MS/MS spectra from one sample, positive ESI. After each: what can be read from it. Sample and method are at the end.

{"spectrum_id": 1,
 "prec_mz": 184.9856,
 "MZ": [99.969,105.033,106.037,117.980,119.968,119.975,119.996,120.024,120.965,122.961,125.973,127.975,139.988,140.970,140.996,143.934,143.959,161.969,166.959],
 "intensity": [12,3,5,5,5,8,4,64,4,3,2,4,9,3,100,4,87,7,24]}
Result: Likely inorganic or metal-containing ion. (p = 0.80). RT 1.9 min.

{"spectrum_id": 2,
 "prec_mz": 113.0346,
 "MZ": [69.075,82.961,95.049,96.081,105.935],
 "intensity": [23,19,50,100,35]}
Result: Ion C4H5N2O2+, likely [M+H]+ of C4H4N2O2; structure open. Some main peaks are unassigned, so the spectrum may be mixed. RT 2.2 min.

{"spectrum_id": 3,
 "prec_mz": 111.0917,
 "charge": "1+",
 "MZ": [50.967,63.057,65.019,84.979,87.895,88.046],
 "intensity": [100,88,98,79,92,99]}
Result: Ion formula probably C6H11N2+. Some main peaks are unassigned, so the spectrum may be mixed. RT 1.8 min.

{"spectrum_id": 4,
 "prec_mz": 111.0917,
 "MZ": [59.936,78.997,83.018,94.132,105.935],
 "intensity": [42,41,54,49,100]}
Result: Ion formula probably C6H11N2+. Some main peaks are unassigned, so the spectrum may be mixed. RT 2.4 min.

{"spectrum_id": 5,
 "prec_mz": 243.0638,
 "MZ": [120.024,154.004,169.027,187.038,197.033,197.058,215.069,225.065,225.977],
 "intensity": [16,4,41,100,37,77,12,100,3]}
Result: Precursor loses CO to 215.069, CH2O2 to 197.058. No confident formula. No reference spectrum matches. RT 2.1 min.

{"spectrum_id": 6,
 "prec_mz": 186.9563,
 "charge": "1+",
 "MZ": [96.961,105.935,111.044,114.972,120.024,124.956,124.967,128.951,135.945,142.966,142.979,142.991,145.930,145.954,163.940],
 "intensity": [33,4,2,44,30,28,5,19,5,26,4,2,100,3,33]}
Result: Likely inorganic or metal-containing ion. (p = 0.80). RT 2.2 min.

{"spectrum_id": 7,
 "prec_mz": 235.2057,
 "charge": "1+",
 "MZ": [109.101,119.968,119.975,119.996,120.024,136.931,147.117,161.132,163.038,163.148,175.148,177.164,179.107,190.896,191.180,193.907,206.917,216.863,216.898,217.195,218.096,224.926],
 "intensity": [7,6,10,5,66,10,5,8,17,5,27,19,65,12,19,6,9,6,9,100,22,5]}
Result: Ion formula C16H27O+; adduct and structure open. Some main peaks are unassigned, so the spectrum may be mixed. RT 1.9 min.

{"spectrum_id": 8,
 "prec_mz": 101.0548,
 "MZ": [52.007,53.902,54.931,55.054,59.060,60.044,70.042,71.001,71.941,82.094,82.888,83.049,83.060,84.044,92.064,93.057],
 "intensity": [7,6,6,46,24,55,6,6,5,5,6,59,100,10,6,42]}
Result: No confident formula. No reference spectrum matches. RT 2.5 min.

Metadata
Source given for the study: environmental samples
Acquired on: LTQ Orbitrap Velos Pro
Setting: East Elk stream
Microcosm type: abiotic
Time: day 0
Material: stream water
Health: hydraulic fracturing unimpacted
Treatment: DBNPA biocide
Project: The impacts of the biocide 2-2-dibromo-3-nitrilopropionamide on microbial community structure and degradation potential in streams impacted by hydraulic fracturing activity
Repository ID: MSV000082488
